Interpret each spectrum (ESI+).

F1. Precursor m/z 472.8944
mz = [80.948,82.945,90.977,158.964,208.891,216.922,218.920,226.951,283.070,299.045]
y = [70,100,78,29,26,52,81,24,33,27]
Reads as inorganic or metal-containing ion. Elutes at 34 s.

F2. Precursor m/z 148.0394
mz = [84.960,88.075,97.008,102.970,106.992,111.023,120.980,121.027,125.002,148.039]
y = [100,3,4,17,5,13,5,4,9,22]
Probably not a sample metabolite as such: calcium adduct ion, CaC2H10N3O2+. Elutes at 218 s.

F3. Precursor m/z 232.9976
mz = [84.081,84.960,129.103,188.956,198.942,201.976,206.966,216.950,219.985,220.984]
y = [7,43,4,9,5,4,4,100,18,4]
Reads as inorganic or metal-containing ion. Elutes at 31 s.

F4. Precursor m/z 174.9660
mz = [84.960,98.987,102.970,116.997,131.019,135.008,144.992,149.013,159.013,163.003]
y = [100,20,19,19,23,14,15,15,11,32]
Reads as inorganic or metal-containing ion. Elutes at 28 s.

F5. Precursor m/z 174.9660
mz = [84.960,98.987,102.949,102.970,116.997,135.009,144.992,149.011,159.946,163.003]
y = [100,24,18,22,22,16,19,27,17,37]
Reads as inorganic or metal-containing ion. Elutes at 137 s.

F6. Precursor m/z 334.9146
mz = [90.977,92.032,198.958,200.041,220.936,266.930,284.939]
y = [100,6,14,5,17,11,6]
Reads as inorganic or metal-containing ion. Elutes at 32 s.

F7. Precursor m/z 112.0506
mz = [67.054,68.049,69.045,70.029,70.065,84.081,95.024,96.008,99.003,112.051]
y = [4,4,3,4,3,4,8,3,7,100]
Likely formula C4H5N3O ([M+H]+, ion C4H6N3O+). Elutes at 45 s.

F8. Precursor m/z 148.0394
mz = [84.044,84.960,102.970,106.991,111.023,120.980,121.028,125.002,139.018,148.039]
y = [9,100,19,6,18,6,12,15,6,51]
Probably not a sample metabolite as such: calcium adduct ion, CaC2H10N3O2+. Elutes at 137 s.

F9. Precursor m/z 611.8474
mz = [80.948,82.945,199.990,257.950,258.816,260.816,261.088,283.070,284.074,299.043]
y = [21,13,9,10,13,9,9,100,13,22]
Reads as inorganic or metal-containing ion. Elutes at 35 s.

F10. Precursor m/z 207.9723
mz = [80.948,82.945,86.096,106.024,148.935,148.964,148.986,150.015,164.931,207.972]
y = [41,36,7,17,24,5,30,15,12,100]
Reads as inorganic or metal-containing ion. Elutes at 36 s.

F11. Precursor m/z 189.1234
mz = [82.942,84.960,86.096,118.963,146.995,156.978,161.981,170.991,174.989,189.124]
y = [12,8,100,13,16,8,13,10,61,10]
Likely formula C8H16N2O3 ([M+H]+, ion C8H17N2O3+). Elutes at 179 s.

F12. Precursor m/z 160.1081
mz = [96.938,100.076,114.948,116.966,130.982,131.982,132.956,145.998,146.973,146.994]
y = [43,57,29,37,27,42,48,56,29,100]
No confident formula. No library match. Elutes at 221 s.

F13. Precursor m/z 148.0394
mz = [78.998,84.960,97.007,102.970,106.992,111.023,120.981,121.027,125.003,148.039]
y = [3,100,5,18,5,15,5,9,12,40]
Probably not a sample metabolite as such: calcium adduct ion, CaC2H10N3O2+. Elutes at 24 s.

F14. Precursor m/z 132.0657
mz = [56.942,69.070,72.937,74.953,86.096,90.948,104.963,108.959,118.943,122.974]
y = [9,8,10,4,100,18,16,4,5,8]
Reads as inorganic or metal-containing ion. Elutes at 110 s.

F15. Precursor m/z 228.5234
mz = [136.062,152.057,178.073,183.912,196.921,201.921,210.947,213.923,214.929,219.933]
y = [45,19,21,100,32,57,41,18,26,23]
Reads as inorganic or metal-containing ion. Elutes at 62 s.

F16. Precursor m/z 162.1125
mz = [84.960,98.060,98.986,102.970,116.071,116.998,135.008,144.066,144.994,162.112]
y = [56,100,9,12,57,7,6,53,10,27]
label = ["","C5H8NO+","","","C5H10NO2+","","","","","C7H16NO3+ (precursor)"]
Ion formula probably C7H16NO3+. This spectrum alone may not be enough to confirm it. Elutes at 43 s.

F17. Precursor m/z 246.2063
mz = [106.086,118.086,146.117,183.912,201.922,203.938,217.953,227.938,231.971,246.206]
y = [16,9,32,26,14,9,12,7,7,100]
The ion is C13H28NO3+. A better scan would help confirm this. Elutes at 200 s.

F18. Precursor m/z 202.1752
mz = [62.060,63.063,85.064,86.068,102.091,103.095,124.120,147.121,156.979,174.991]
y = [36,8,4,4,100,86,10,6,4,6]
No confident formula. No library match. Elutes at 94 s.

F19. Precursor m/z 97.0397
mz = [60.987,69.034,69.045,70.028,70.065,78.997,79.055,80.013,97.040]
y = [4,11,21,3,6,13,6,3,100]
Likely formula C4H4N2O ([M+H]+, ion C4H5N2O+). Elutes at 132 s.

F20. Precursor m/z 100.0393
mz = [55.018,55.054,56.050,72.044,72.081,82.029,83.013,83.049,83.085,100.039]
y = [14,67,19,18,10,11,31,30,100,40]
Likely formula C4H5NO2 ([M+H]+, ion C4H6NO2+). Elutes at 21 s.

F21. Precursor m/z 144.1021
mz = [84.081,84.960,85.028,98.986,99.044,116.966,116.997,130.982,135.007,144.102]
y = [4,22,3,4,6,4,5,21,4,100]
Ion formula probably C7H14NO2+. This spectrum alone may not be enough to confirm it. Elutes at 45 s.

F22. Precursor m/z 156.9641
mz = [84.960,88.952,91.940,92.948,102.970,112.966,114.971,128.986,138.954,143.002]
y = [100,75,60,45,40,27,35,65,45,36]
Reads as inorganic or metal-containing ion. Elutes at 86 s.

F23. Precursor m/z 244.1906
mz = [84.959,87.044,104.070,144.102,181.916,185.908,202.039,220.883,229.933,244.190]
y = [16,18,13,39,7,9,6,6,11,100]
Likely formula C13H25NO3 ([M+H]+, ion C13H26NO3+). Elutes at 209 s.

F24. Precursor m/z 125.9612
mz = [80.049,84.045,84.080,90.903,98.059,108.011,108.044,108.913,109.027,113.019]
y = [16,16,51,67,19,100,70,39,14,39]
No confident formula. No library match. Elutes at 52 s.

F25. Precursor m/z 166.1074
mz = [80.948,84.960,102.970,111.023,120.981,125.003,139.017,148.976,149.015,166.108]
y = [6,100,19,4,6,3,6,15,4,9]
The ion is C6H16NO4+. Another ion of the same compound would help confirm this. Much of the strong signal is not assigned to this ion. Elutes at 41 s.

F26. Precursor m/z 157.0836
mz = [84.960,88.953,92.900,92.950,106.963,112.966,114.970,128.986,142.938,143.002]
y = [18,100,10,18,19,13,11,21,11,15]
Ion formula probably C6H14NaO3+. This spectrum alone may not be enough to confirm it. Much of the strong signal is not assigned to this ion. Elutes at 222 s.

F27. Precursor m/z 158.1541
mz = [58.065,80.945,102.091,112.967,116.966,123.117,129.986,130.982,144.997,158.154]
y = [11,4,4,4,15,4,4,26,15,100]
Likely formula C9H19NO ([M+H]+, ion C9H20NO+). Elutes at 82 s.

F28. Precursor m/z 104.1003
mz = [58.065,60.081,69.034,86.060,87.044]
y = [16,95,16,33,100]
No confident formula. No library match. Elutes at 37 s.

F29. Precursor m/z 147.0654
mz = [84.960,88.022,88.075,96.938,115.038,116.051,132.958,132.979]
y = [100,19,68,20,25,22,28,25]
The ion is C6H11O4+. A better scan would help confirm this. Much of the strong signal is not assigned to this ion. Elutes at 233 s.

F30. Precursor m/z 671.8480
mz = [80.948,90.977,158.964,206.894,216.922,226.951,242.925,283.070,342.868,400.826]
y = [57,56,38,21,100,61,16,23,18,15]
Reads as inorganic or metal-containing ion. Elutes at 34 s.

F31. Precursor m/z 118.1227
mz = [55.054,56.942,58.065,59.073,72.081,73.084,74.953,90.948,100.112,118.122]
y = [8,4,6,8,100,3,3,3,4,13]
label = ["C4H7+","","C3H8N+","","C4H10N+","","","","C6H14N+","C6H16NO+ (precursor)"]
[M+H]+ of C6H15NO, probably N,N-Diethylethanolamine, CCN(CC)CCO. Elutes at 52 s.
Possible structures for C6H15NO [M+H]+ (probability): N,N-Diethylethanolamine, CCN(CC)CCO (0.78); something else (0.22)

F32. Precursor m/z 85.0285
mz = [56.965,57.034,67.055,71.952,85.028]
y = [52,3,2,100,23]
Ion formula probably C4H5O2+. This spectrum alone may not be enough to confirm it. Elutes at 104 s.

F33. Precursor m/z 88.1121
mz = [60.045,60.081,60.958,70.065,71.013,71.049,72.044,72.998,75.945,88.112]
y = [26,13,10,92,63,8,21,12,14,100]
Likely formula C5H13N ([M+H]+, ion C5H14N+). Elutes at 154 s.

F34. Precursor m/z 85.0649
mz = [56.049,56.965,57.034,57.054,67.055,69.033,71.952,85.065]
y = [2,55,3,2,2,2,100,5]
Ion formula probably C5H9O+. A better scan would help confirm this. Elutes at 90 s.

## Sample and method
Sample origin: Mus musculus
Mass spectrometer: Q Exactive HF
Study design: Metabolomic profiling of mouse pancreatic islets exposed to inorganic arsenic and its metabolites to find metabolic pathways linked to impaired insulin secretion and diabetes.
Material: pancreatic islets
Study: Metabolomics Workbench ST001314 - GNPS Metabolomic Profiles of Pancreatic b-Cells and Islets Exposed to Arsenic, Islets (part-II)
